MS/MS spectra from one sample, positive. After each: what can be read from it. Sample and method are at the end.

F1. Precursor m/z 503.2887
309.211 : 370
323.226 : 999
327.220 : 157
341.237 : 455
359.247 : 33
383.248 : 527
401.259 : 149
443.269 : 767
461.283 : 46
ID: Losses from the precursor: C2H4O2 to 443.269, C6H10O5 to 341.237, C6H12O6 to 323.226. No formula scored well. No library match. Retention 3.2 min.

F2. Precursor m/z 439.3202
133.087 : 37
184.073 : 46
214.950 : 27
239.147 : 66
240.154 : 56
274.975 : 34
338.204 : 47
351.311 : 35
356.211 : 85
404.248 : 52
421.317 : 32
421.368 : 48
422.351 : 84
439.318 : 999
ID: Fragments with one fitting formula: 133.087 C6H13O3+. Possible markers: 133.087 (polyethylene glycol unit). No formula scored well. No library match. Retention 3.3 min.

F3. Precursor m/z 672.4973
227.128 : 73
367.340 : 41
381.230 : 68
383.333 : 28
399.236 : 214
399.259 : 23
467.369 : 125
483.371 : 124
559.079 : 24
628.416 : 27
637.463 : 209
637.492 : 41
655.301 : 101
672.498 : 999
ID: Losses from the precursor: H2O + NH3 to 637.463. No formula scored well. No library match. Retention 3.6 min.

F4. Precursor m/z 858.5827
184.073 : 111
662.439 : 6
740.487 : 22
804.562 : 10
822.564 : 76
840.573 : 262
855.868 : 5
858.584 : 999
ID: Losses from the precursor: H2O to 840.573, 2 H2O to 822.564. No formula scored well. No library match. Retention 3.6 min.

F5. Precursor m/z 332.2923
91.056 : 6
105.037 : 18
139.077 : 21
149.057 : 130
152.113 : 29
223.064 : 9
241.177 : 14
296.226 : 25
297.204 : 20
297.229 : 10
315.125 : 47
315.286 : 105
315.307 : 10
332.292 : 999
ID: Best ion formula, uncertain: C20H39NNaO+. Another ion of the same compound would help confirm this. Retention 3.7 min.

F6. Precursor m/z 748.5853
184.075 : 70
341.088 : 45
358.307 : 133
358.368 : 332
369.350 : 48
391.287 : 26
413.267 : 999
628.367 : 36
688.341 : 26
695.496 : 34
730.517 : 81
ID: Ranked ion formulas (unconfirmed): C41H83NO8P+ 0.80. If right, neutral C41H82NO8P, [M+H]+. Assuming C41H83NO8P+: peaks explained: 413.267 C19H42O7P+, 369.350 C27H45+, 358.368 C22H48NO2+, 184.075 C12H10NO+. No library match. Retention 3.9 min.

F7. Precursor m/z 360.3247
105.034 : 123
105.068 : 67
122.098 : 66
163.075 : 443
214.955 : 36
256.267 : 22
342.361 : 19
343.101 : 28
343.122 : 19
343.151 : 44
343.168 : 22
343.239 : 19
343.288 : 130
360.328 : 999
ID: The ion is C24H42NO+. A better scan would help confirm this. Retention 4.0 min.

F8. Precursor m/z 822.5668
184.073 : 224 "C5H15NO4P+"
804.553 : 999 "C46H79NO8P+"
822.561 : 909 "C46H81NO9P+ (precursor)"
ID: C46H81NO9P+; most likely C46H80NO9P as [M+H]+. No structure assigned. Estimated probability 0.95. Retention 4.0 min.

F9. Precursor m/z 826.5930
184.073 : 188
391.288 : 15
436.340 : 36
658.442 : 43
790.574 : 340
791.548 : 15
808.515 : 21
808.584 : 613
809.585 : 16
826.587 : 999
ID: Losses from the precursor: H2O to 808.584, 2 H2O to 790.574. No formula scored well. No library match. Retention 4.0 min.

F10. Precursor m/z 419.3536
95.089 : 66
127.148 : 76 "C9H19+"
149.022 : 361
316.178 : 160
318.178 : 161
319.197 : 161
355.327 : 127
358.942 : 85
365.320 : 999 "C27H41+"
365.346 : 129
383.331 : 885 "C27H43O+"
384.320 : 530
401.345 : 496 "C27H45O2+"
419.356 : 945 "C27H47O3+ (precursor)"
ID: C27H47O3+; most likely C27H46O3 as [M+H]+. No structure assigned. A better scan would help confirm this. Estimated probability 0.71. Retention 4.1 min.
Possible structures for C27H46O3 [M+H]+ (probability): CC(C)=CCCC(C)C1CCC2C3C(O)CC4CC(O)CCC4(C)C3CC(O)C12C (13%); 7alpha,12alpha-dihydroxy-5beta-cholestan-3-one, CC(C)CCCC(C)C1CCC2C3C(O)CC4CC(=O)CCC4(C)C3CC(O)C12C (5%); CC(C)CCCC(C)C1CCC2C3C(O)C4OC45CC(O)CCC5(C)C3CCC12C (3%); other (79%)

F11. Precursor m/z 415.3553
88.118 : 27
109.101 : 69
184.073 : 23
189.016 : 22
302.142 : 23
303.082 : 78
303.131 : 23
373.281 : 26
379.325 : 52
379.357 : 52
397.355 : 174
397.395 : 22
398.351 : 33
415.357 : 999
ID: Fragments with one fitting formula: 109.101 C8H13+. No formula scored well. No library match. Retention 4.1 min.

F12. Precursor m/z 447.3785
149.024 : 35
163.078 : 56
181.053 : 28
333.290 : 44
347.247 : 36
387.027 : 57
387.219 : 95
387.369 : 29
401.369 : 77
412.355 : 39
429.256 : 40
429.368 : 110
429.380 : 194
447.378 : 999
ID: Losses from the precursor: H2O to 429.368. No formula scored well. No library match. Retention 4.1 min.

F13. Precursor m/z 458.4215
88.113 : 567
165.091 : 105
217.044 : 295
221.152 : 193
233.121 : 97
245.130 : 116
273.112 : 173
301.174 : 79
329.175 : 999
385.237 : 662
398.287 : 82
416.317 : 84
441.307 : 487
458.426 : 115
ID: Fragments with one fitting formula: 88.113 C5H14N+. No formula scored well. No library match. Retention 4.3 min.

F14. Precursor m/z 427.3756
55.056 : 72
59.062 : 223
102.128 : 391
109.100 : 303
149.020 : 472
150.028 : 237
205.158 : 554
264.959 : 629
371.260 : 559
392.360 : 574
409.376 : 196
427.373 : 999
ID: Fragments with one fitting formula: 102.128 C6H16N+, 59.062 C2H7N2+. No formula scored well. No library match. Retention 4.4 min.

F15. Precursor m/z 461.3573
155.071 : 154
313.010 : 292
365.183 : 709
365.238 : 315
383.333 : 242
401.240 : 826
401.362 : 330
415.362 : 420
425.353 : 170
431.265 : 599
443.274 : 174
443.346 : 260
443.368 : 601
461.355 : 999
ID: Fragments with one fitting formula: 155.071 C8H11O3+. No formula scored well. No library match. Retention 4.4 min.

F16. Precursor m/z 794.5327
184.074 : 14
369.356 : 6
503.303 : 18
603.512 : 7
611.468 : 101
735.422 : 6
735.464 : 141 "C39H69NaO9P+"
776.545 : 15
794.533 : 999 "C42H78NNaO9P+ (precursor)"
ID: Probably PC 34:3;O, C42H78NO9P, as [M+Na]+. Estimated probability 0.81. Retention 4.4 min.

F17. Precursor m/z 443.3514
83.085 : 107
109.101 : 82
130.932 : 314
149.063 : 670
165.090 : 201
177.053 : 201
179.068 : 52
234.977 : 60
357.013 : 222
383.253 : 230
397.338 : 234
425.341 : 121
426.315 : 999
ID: Losses from the precursor: H2O to 425.341. Fragments with one fitting formula: 109.101 C8H13+, 83.085 C6H11+. No formula scored well. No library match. Retention 4.5 min.

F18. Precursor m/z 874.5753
184.073 : 102 "C5H15NO4P+"
524.371 : 6 "C26H55NO7P+"
648.425 : 18 "C33H63NO9P+"
678.434 : 26 "C34H65NO10P+"
730.461 : 11
812.512 : 23 "C43H75NO11P+"
814.563 : 23 "C44H81NO10P+"
816.577 : 13 "C44H83NO10P+"
838.555 : 12
856.564 : 125
874.576 : 999 "C46H85NO12P+ (precursor)"
ID: Best ion formula, uncertain: C46H85NO12P+. Estimated probability 0.65. Retention 4.5 min.
Possible structures for C46H84NO12P [M+H]+ (probability): CCC=CCC(O)C=CC1OC(O)CC(O)C1CC=CCCCC(=O)OC(COC(=O)CCCCCCCCCCCCCCCCC)COP(=O)([O-])OCC[N+](C)(C)C (22%); CCCCCCCCCCCCCCCCCC(=O)OCC(COP(=O)([O-])OCC[N+](C)(C)C)OC(=O)CCCC=CCC1C2CC(OO2)C1C=CC(CCCCC)OO (10%); CCCCCCC=CCCCCCCCCCC(=O)OC(COC(=O)CCCCC(=O)CC1C(O)CC(O)C1C=CC(O)CCCCC)COP(=O)([O-])OCC[N+](C)(C)C (7%); CCCCCCC=CCCCCCCCCCC(=O)OC(COC(=O)CCCC=CCC1C(O)CC(O)OC1C=CC(O)CCCCC)COP(=O)([O-])OCC[N+](C)(C)C (3%); other (58%)

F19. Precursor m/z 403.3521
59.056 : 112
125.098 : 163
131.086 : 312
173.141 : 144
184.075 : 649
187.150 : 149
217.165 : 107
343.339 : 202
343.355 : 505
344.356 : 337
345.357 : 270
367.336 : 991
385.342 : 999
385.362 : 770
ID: Losses from the precursor: H2O to 385.342. Fragments with one fitting formula: 131.086 C10H11+. No formula scored well. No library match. Retention 4.5 min.

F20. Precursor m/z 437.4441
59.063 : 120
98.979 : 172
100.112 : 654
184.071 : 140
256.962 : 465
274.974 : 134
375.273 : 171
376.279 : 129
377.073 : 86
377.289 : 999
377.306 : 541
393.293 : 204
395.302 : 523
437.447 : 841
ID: C28H57N2O+; most likely C28H56N2O as [M+H]+. No structure assigned. Retention 4.6 min.

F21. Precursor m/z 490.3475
100.112 : 22
249.074 : 42
305.131 : 210 "C17H22O3P+"
361.196 : 513
417.257 : 353 "C25H38O3P+"
473.319 : 999 "C29H46O3P+"
490.344 : 21 "C29H49NO3P+ (precursor)"
ID: Best ion formula, uncertain: C29H49NO3P+. Likely class: Benzene and substituted derivatives. Estimated probability 0.78. Retention 4.7 min.
Possible structures for C29H45O3P [M+NH4]+ (probability): bis(2,4-ditert-butylphenyl) methyl phosphite, COP(Oc1ccc(C(C)(C)C)cc1C(C)(C)C)Oc1ccc(C(C)(C)C)cc1C(C)(C)C (30%); CC(C)(C)c1ccc(OP(C)(=O)Oc2ccc(C(C)(C)C)cc2C(C)(C)C)c(C(C)(C)C)c1 (11%); other (59%)

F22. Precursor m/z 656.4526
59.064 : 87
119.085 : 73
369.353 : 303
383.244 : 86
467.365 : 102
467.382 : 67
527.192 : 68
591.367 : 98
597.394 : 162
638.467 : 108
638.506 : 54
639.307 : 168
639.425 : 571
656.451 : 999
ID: Losses from the precursor: NH3 to 639.425. No formula scored well. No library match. Retention 5.1 min.

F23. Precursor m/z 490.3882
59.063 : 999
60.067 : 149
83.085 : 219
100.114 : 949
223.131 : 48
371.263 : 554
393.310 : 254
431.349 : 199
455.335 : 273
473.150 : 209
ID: The ion is C30H52NO4+. A better scan would help confirm this. Retention 5.4 min.

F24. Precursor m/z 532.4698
60.084 : 33
102.128 : 576 "C6H16N+"
329.220 : 51
367.336 : 170
369.353 : 90 "C27H45+"
381.358 : 36
385.359 : 55
399.373 : 70
413.286 : 83
433.355 : 29
514.437 : 64 "C34H58O3+•"
515.340 : 42
515.418 : 138
532.470 : 999 "C34H62NO3+ (precursor)"
ID: Best ion formula, uncertain: C34H62NO3+. Estimated probability 0.78. Retention 5.5 min.

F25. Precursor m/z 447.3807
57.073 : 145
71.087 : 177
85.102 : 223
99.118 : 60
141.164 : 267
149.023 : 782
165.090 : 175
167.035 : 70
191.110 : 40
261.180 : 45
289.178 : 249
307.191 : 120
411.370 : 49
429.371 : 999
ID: Best ion formula, uncertain: C29H51O3+. Another ion of the same compound would help confirm this. Retention 5.5 min.

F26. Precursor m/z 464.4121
165.091 : 126 "C10H13O2+"
191.106 : 22
205.123 : 21
429.373 : 999 "C29H49O2+"
447.350 : 120
ID: C29H54NO3+; most likely C29H50O3 as [M+NH4]+. No structure assigned. Estimated probability 0.86. Retention 5.5 min.
Possible structures for C29H50O3 [M+NH4]+ (probability): Tocopherylquinone, CC1=C(C)C(=O)C(CCC(C)(O)CCCC(C)CCCC(C)CCCC(C)C)=C(C)C1=O (30%); Cc1c(C)c2c(c(C)c1O)CCC(C)(CCCC(C)CCCC(C)CCCC(C)(C)O)O2 (17%); Cc1c(O)c(C)c2c(c1CO)OC(C)(CCCC(C)CCCC(C)CCCC(C)C)CC2 (16%); CCCCCCCCCCCCCCCCC(C)(O)CCC1=C(C)C(=O)C(C)=C(C)C1=O (8%); other (29%)

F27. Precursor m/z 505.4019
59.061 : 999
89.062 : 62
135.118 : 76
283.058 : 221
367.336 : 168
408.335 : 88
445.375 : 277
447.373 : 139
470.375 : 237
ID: Fragments with one fitting formula: 135.118 C10H15+, 59.061 C2H7N2+. No formula scored well. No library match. Retention 5.6 min.

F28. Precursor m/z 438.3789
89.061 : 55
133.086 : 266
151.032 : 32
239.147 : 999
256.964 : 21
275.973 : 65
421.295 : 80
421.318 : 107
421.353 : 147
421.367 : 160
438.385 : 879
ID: Losses from the precursor: NH3 to 421.353. Fragments with one fitting formula: 89.061 C4H9O2+. No formula scored well. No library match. Retention 5.6 min.

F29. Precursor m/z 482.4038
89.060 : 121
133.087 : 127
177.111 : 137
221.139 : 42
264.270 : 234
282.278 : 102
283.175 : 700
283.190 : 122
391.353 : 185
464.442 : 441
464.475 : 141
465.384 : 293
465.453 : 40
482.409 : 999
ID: The ion is C25H56NO7+. A better scan would help confirm this. Retention 5.6 min.

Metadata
Species: Rattus norvegicus
Time: 52 weeks of diet
Material: plasma
Genotype: high capacity runner
Treatment: ad libitum feeding
Method: reversed phase LC-QTOF
Feeding state: Fast
Dataset: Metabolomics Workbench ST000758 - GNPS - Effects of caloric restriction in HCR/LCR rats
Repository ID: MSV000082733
